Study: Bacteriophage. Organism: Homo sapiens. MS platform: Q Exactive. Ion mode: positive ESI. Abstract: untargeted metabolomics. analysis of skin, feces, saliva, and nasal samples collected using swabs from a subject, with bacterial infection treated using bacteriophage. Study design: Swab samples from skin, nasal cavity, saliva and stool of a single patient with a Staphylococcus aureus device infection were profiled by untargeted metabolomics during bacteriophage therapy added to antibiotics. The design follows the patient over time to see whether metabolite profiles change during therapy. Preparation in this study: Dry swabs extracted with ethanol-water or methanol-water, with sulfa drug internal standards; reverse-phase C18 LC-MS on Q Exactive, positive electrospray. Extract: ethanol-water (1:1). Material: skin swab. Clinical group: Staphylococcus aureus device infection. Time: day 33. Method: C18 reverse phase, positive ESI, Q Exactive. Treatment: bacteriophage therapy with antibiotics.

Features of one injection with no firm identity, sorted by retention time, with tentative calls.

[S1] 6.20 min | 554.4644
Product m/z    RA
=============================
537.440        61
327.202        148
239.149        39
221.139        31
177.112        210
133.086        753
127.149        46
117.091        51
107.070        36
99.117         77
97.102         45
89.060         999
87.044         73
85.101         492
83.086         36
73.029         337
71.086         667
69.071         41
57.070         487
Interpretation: [M+NH4]+ of C29H60O8; a weak lead is CCCCCCCCCCCCCCCOCCOCCOCCOCCOCCOCCOCCO or something close to it. Class: Organooxygen compounds.
Peak formulas, by exact mass: 327.202 C14H31O8+; 127.149 C9H19+; 117.091 C6H13O2+; 99.117 C7H15+; 97.102 C7H13+; 87.044 C4H7O2+; 85.101 C6H13+; 73.029 C3H5O2+; 71.086 C5H11+; 69.071 C5H9+; 57.070 C4H9+
Possible structures for C29H60O8 [M+NH4]+ (probability): CCCCCCCCCCCCCCCOCCOCCOCCOCCOCCOCCOCCO: 64%; not listed: 36%

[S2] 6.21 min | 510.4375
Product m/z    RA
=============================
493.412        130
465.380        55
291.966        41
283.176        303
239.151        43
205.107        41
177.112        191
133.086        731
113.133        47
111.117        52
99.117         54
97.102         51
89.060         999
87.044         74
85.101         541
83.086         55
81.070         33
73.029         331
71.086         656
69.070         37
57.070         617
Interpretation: [M+NH4]+ of C27H56O7; a weak lead is CCCCCCCCCCCCCCCOCCOCCOCCOCCOCCOCCO or something close to it. Class: Organooxygen compounds.
Peak formulas, by exact mass: 493.412 C27H57O7+ (loss of NH3); 465.380 C25H53O7+ (loss of C2H7N); 283.176 C12H27O7+; 205.107 C9H17O5+; 113.133 C8H17+; 111.117 C8H15+; 99.117 C7H15+; 97.102 C7H13+; 87.044 C4H7O2+; 85.101 C6H13+; 83.086 C6H11+; 73.029 C3H5O2+; 71.086 C5H11+; 57.070 C4H9+
Possible structures for C27H56O7 [M+NH4]+ (probability): CCCCCCCCCCCCCCCOCCOCCOCCOCCOCCOCCO: 63%; not listed: 37%

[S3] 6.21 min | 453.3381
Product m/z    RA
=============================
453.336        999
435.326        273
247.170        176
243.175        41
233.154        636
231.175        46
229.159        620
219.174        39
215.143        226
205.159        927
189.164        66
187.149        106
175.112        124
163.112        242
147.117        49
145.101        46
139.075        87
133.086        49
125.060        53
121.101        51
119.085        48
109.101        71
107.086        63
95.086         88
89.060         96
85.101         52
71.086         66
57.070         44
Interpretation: Composition C30H45O3+; not identified further. This scan alone may not settle the call.
Peak formulas, by exact mass: 453.336 C30H45O3+ precursor; 435.326 C30H43O2+ (loss of H2O); 247.170 C16H23O2+; 243.175 C17H23O+; 233.154 C15H21O2+; 231.175 C16H23O+; 229.159 C16H21O+; 219.174 C15H23O+; 215.143 C15H19O+; 205.159 C14H21O+; 189.164 C14H21+; 187.149 C14H19+; 175.112 C12H15O+; 163.112 C11H15O+; 147.117 C11H15+; 145.101 C11H13+; 139.075 C8H11O2+; 125.060 C7H9O2+; 121.101 C9H13+; 119.085 C9H11+; 109.101 C8H13+; 107.086 C8H11+; 95.086 C7H11+; 85.101 C6H13+; 71.086 C5H11+; 57.070 C4H9+

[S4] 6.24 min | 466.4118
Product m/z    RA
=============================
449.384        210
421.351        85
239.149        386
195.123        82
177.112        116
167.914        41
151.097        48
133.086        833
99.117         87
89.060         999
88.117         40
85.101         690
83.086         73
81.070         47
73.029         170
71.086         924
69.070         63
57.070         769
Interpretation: [M+NH4]+ of C25H52O6; a weak lead is CCCCCCCCCCCCCCCOCCOCCOCCOCCOCCO or something close to it.
Peak formulas, by exact mass: 449.384 C25H53O6+ (loss of NH3); 239.149 C10H23O6+; 195.123 C8H19O5+; 151.097 C6H15O4+; 99.117 C7H15+; 85.101 C6H13+; 83.086 C6H11+; 81.070 C6H9+; 73.029 C3H5O2+; 71.086 C5H11+; 69.070 C5H9+; 57.070 C4H9+
Possible structures for C25H52O6 [M+NH4]+ (probability): CCCCCCCCCCCCCCCOCCOCCOCCOCCOCCO: 55%; not listed: 45%

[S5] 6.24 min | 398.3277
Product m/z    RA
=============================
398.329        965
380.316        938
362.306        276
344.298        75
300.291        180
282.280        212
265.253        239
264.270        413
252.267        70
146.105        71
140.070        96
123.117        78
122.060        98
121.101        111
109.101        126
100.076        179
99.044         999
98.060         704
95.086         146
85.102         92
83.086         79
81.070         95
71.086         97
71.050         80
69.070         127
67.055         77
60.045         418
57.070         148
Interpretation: Best ion formula, uncertain: C23H44NO4+.
Peak formulas, by exact mass: 398.329 C23H44NO4+ precursor; 380.316 C23H42NO3+ (loss of H2O); 362.306 C23H40NO2+ (loss of 2 H2O); 300.291 C18H38NO2+ (loss of C5H6O2); 282.280 C18H36NO+ (loss of C5H8O3); 265.253 C18H33O+ (loss of C5H11NO3); 264.270 C18H34N+ (loss of C5H10O4); 140.070 C7H10NO2+; 123.117 C9H15+; 122.060 C7H8NO+; 121.101 C9H13+; 109.101 C8H13+; 100.076 C5H10NO+; 99.044 C5H7O2+; 98.060 C5H8NO+; 95.086 C7H11+; 85.102 C6H13+; 83.086 C6H11+; 81.070 C6H9+; 71.086 C5H11+; 71.050 C4H7O+; 69.070 C5H9+; 67.055 C5H7+; 60.045 C2H6NO+; 57.070 C4H9+

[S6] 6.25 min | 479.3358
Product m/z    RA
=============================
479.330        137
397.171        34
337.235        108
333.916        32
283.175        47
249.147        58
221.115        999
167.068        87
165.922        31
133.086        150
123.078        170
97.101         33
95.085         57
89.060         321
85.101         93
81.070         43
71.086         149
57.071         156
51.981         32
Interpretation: Best ion formula, uncertain: C26H48NaO6+. This scan alone may not settle the call.
Peak formulas, by exact mass: 479.330 C26H48NaO6+ precursor; 337.235 C18H34NaO4+ (loss of C8H14O2); 249.147 C13H22NaO3+; 221.115 C11H18NaO3+; 167.068 C7H12NaO3+; 123.078 C6H12NaO+; 95.085 C7H11+; 85.101 C6H13+; 81.070 C6H9+; 71.086 C5H11+; 57.071 C4H9+

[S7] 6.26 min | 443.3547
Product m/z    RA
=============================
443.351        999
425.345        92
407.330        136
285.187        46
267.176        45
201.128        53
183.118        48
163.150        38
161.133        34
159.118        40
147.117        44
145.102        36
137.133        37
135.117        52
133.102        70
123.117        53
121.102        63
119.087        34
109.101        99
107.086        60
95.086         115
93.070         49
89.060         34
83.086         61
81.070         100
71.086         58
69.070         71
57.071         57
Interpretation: Neutral losses: H2O to 425.345. Low-mass fragments fit 161.133 C12H17+, 159.118 C12H15+, 147.117 C11H15+, 137.133 C10H17+, 135.117 C10H15+, 123.117 C9H15+, 109.101 C8H13+, 107.086 C8H11+, 95.086 C7H11+, 93.070 C7H9+, 89.060 C4H9O2+, 83.086 C6H11+, 81.070 C6H9+, 71.086 C5H11+, 69.070 C5H9+.

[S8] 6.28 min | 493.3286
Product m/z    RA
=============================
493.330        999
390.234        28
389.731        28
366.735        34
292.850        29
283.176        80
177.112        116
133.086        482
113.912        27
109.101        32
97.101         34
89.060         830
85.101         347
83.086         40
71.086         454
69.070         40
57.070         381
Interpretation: Best ion formula, uncertain: C30H46NaO4+. Another ion of the same compound would help confirm this.
Peak formulas, by exact mass: 493.330 C30H46NaO4+ precursor; 97.101 C7H13+; 85.101 C6H13+; 83.086 C6H11+; 71.086 C5H11+; 69.070 C5H9+; 57.070 C4H9+

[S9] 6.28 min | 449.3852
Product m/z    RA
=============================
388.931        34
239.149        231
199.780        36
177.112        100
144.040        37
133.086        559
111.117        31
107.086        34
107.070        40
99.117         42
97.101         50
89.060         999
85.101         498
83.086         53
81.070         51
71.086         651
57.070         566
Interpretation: [M+H]+ of C25H52O6; a weak lead is CCCCCCCCCCCCCCCOCCOCCOCCOCCOCCO or something close to it. Class: Organooxygen compounds.
Peak formulas, by exact mass: 239.149 C10H23O6+; 107.070 C4H11O3+; 99.117 C7H15+; 97.101 C7H13+; 85.101 C6H13+; 83.086 C6H11+; 81.070 C6H9+; 71.086 C5H11+; 57.070 C4H9+
Possible structures for C25H52O6 [M+H]+ (probability): CCCCCCCCCCCCCCCOCCOCCOCCOCCOCCO: 63%; not listed: 37%

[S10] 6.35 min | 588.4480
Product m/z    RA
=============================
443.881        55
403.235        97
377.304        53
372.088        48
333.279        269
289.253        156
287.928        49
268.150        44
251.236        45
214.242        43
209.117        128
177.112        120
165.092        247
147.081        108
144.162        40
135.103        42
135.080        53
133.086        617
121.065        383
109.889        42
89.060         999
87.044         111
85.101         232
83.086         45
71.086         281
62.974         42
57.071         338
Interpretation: [M+NH4]+ of C32H58O8; a weak lead is CCCCCCCCCCCCc1ccc(OCCOCCOCCOCCOCCOCCOCCO)cc1 or something close to it.
Peak formulas, by exact mass: 289.253 C20H33O+; 209.117 C12H17O3+; 165.092 C10H13O2+; 147.081 C10H11O+; 135.080 C9H11O+; 121.065 C8H9O+; 87.044 C4H7O2+; 85.101 C6H13+; 83.086 C6H11+; 71.086 C5H11+; 57.071 C4H9+
Possible structures for C32H58O8 [M+NH4]+ (probability): CCCCCCCCCCCCc1ccc(OCCOCCOCCOCCOCCOCCOCCO)cc1: 9%; CCCCCCCCCCC(C)c1ccc(OCCOCCOCCOCCOCCOCCOCCO)cc1 (in silico): 3%; not listed: 88%

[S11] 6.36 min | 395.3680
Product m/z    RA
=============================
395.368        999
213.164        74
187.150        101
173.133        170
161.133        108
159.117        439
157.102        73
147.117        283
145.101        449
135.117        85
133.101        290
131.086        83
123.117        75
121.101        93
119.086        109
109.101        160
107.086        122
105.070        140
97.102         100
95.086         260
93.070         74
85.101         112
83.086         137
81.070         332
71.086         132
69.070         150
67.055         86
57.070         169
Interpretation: Likely formula C29H50O2 ([M+H-2H2O]+, ion C29H47+). Class: Steroids and steroid derivatives.
Peak formulas, by exact mass: 395.368 C29H47+ precursor; 213.164 C16H21+ (loss of C13H26); 173.133 C13H17+; 161.133 C12H17+; 159.117 C12H15+; 157.102 C12H13+; 147.117 C11H15+; 145.101 C11H13+; 135.117 C10H15+; 133.101 C10H13+; 131.086 C10H11+; 123.117 C9H15+; 121.101 C9H13+; 119.086 C9H11+; 109.101 C8H13+; 107.086 C8H11+; 105.070 C8H9+; 97.102 C7H13+; 95.086 C7H11+; 93.070 C7H9+; 85.101 C6H13+; 83.086 C6H11+; 81.070 C6H9+; 71.086 C5H11+; 69.070 C5H9+; 67.055 C5H7+; 57.070 C4H9+

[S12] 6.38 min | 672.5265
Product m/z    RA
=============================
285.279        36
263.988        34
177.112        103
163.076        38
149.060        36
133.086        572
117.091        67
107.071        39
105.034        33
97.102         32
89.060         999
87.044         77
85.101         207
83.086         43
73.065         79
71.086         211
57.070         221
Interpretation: [M+NH4]+ of C34H70O11; a weak lead is CCCCCCCCCCCCCCOCCOCCOCCOCCOCCOCCOCCOCCOCCOCCO or something close to it. Class: Organooxygen compounds.
Peak formulas, by exact mass: 177.112 C8H17O4+; 133.086 C6H13O3+; 117.091 C6H13O2+; 89.060 C4H9O2+; 87.044 C4H7O2+; 85.101 C6H13+; 83.086 C6H11+; 73.065 C4H9O+; 71.086 C5H11+; 57.070 C4H9+
Possible structures for C34H70O11 [M+NH4]+ (probability): CCCCCCCCCCCCCCOCCOCCOCCOCCOCCOCCOCCOCCOCCOCCO: 60%; not listed: 40%

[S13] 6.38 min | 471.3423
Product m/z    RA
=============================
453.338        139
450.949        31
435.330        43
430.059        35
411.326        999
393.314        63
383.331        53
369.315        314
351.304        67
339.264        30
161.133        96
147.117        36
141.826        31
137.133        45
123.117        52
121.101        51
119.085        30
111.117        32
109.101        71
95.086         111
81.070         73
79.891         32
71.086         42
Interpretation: Low-mass fragments fit 161.133 C12H17+, 123.117 C9H15+, 121.101 C9H13+, 109.101 C8H13+, 95.086 C7H11+, 81.070 C6H9+.

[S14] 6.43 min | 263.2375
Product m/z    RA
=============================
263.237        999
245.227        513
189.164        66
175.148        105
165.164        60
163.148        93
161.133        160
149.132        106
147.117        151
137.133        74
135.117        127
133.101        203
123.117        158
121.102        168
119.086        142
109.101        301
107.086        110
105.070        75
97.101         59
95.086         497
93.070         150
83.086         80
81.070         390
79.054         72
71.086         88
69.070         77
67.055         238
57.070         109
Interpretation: Composition C18H31O+; not identified further. Class: Fatty Acyls.
Peak formulas, by exact mass: 263.237 C18H31O+ precursor; 245.227 C18H29+ (loss of H2O); 189.164 C14H21+ (loss of C4H10O); 175.148 C13H19+ (loss of C5H12O); 165.164 C12H21+ (loss of C6H10O); 163.148 C12H19+ (loss of C6H12O); 161.133 C12H17+ (loss of C6H14O); 149.132 C11H17+ (loss of C7H14O); 147.117 C11H15+ (loss of C7H16O); 137.133 C10H17+ (loss of C8H14O); 135.117 C10H15+ (loss of C8H16O); 133.101 C10H13+ (loss of C8H18O); 123.117 C9H15+ (loss of C9H16O); 121.102 C9H13+ (loss of C9H18O); 119.086 C9H11+ (loss of C9H20O); 109.101 C8H13+ (loss of C10H18O); 107.086 C8H11+ (loss of C10H20O); 105.070 C8H9+ (loss of C10H22O); 97.101 C7H13+ (loss of C11H18O); 95.086 C7H11+ (loss of C11H20O); 93.070 C7H9+ (loss of C11H22O); 83.086 C6H11+ (loss of C12H20O); 81.070 C6H9+ (loss of C12H22O); 79.054 C6H7+ (loss of C12H24O); 71.086 C5H11+ (loss of C13H20O); 69.070 C5H9+ (loss of C13H22O); 67.055 C5H7+ (loss of C13H24O); 57.070 C4H9+

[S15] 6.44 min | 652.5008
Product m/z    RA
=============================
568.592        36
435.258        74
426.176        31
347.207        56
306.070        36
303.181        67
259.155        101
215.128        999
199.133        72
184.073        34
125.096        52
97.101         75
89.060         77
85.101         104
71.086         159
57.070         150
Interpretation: Best ion formula, uncertain: C34H70NO10+.
Peak formulas, by exact mass: 347.207 C17H31O7+; 303.181 C15H27O6+; 259.155 C13H23O5+; 215.128 C11H19O4+; 199.133 C11H19O3+; 125.096 C8H13O+; 97.101 C7H13+; 85.101 C6H13+; 71.086 C5H11+; 57.070 C4H9+

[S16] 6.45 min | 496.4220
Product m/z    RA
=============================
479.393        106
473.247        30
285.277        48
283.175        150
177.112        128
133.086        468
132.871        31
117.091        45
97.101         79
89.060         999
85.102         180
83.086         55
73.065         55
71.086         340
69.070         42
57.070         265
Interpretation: [M+NH4]+ of C26H54O7; a weak lead is 3,6,9,12,15,18-Hexaoxadotriacontan-1-ol, CCCCCCCCCCCCCCOCCOCCOCCOCCOCCOCCO or something close to it. Class: Organooxygen compounds.
Peak formulas, by exact mass: 283.175 C12H27O7+; 117.091 C6H13O2+; 97.101 C7H13+; 85.102 C6H13+; 83.086 C6H11+; 73.065 C4H9O+; 71.086 C5H11+; 69.070 C5H9+; 57.070 C4H9+
Possible structures for C26H54O7 [M+NH4]+ (probability): 3,6,9,12,15,18-Hexaoxadotriacontan-1-ol, CCCCCCCCCCCCCCOCCOCCOCCOCCOCCOCCO: 58%; not listed: 42%

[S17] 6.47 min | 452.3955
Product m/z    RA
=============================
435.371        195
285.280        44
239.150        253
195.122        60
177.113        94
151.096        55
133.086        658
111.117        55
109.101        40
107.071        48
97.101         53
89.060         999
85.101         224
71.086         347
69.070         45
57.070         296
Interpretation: [M+NH4]+ of C24H50O6; a weak lead is CCCCCCCCCCCCCCOCCOCCOCCOCCOCCO or something close to it.
Peak formulas, by exact mass: 239.150 C10H23O6+; 195.122 C8H19O5+; 151.096 C6H15O4+; 111.117 C8H15+; 109.101 C8H13+; 107.071 C4H11O3+; 97.101 C7H13+; 85.101 C6H13+; 71.086 C5H11+; 69.070 C5H9+; 57.070 C4H9+
Possible structures for C24H50O6 [M+NH4]+ (probability): CCCCCCCCCCCCCCOCCOCCOCCOCCOCCO: 55%; not listed: 45%

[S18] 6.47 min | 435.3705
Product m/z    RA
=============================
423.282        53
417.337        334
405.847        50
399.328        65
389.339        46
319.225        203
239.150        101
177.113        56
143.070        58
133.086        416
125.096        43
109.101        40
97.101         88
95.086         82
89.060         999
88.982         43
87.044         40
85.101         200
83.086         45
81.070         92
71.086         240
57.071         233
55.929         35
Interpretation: Low-mass fragments fit 143.070 C7H11O3+, 133.086 C6H13O3+, 97.101 C7H13+, 95.086 C7H11+, 89.060 C4H9O2+, 85.101 C6H13+, 81.070 C6H9+, 71.086 C5H11+.

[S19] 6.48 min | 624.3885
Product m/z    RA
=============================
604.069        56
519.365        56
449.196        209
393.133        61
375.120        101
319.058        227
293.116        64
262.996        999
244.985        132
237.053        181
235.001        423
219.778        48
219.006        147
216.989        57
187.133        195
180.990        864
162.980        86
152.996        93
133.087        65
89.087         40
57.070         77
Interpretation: Best ion formula, uncertain: C30H59NO10P+.
Peak formulas, by exact mass: 319.058 C12H16O8P+; 293.116 C12H22O6P+; 262.996 C8H8O8P+; 244.985 C8H6O7P+; 237.053 C8H14O6P+; 235.001 C7H8O7P+; 219.006 C7H8O6P+; 216.989 C7H6O6P+; 187.133 C10H19O3+; 180.990 C4H6O6P+; 162.980 C4H4O5P+; 152.996 C3H6O5P+; 133.087 C6H13O3+; 57.070 C4H9+
